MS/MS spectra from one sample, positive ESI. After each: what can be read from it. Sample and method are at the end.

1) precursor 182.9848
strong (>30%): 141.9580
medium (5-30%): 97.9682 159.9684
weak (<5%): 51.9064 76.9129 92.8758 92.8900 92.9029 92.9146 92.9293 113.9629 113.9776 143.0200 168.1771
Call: Reads as inorganic or metal-containing ion. RT = 0.1 min

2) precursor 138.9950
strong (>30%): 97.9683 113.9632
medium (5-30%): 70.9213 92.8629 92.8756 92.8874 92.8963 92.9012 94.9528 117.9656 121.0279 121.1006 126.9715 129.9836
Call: Reads as inorganic or metal-containing ion. RT = 0.1 min

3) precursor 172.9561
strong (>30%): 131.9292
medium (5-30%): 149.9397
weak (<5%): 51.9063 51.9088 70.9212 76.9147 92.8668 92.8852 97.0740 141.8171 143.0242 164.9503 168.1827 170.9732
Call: Reads as inorganic or metal-containing ion. RT = 0.1 min

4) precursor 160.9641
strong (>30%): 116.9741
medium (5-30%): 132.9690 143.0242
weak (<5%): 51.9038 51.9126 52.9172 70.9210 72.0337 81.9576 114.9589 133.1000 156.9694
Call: Losses from the precursor: CO to 132.9690, CO2 to 116.9741. RT = 0.9 min

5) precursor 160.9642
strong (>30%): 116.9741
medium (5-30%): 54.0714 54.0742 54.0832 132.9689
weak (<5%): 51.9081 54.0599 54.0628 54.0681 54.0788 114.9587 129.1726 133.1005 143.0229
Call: Losses from the precursor: CO to 132.9689, CO2 to 116.9741. RT = 1.7 min

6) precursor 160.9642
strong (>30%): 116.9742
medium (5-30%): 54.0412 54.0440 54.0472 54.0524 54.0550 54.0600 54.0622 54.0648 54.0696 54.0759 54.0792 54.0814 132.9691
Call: Losses from the precursor: CO to 132.9691, CO2 to 116.9742. RT = 2.6 min

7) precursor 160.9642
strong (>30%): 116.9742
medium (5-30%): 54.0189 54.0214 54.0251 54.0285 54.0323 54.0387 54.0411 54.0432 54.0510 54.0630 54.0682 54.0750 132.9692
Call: Losses from the precursor: CO to 132.9692, CO2 to 116.9742. RT = 3.4 min

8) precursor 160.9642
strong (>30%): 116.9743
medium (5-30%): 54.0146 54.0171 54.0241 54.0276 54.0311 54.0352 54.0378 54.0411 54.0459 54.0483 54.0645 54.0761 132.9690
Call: Losses from the precursor: CO to 132.9690, CO2 to 116.9743. RT = 4.2 min

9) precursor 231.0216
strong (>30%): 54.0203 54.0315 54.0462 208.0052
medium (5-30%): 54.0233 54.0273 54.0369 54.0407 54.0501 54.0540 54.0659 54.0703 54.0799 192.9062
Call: Not annotated. RT = 4.8 min

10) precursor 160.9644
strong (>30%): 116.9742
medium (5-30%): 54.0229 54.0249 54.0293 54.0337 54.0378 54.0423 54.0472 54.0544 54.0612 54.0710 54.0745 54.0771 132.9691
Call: Losses from the precursor: CO to 132.9691, CO2 to 116.9742. RT = 5.0 min

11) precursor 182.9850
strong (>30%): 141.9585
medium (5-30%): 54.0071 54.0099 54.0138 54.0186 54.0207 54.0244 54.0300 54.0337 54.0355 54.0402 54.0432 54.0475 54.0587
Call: No confident match or formula. RT = 5.6 min

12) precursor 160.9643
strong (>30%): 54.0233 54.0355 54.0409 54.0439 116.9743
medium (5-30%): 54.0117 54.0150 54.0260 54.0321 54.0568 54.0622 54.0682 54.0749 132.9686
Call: Losses from the precursor: CO to 132.9686, CO2 to 116.9743. RT = 5.8 min

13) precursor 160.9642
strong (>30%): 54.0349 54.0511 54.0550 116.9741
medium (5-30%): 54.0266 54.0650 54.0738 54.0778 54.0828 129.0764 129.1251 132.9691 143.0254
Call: Losses from the precursor: CO to 132.9691, CO2 to 116.9741. RT = 6.6 min

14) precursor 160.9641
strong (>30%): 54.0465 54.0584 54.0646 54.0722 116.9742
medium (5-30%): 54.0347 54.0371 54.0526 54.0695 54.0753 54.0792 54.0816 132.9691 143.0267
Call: Losses from the precursor: CO to 132.9691, CO2 to 116.9742. RT = 7.5 min

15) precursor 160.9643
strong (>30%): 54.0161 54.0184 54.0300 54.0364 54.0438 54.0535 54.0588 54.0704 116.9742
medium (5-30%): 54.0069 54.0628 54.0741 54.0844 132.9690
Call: Losses from the precursor: CO to 132.9690, CO2 to 116.9742. RT = 8.3 min

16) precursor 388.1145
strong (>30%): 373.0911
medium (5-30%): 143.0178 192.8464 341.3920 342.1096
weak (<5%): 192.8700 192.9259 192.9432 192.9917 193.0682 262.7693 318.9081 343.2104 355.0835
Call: Losses from the precursor: CH2O2 to 342.1096. Formula candidates: C16H23NO8P+ 0.12. RT = 9.4 min

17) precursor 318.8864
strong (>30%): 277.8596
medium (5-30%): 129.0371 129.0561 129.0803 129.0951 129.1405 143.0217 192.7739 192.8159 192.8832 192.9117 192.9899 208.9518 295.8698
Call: No annotation. RT = 10.3 min

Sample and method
MS platform: LTQ Orbitrap
Run details: method: positive ionization, DDA, LTQ Orbitrap; run type: blank
Study: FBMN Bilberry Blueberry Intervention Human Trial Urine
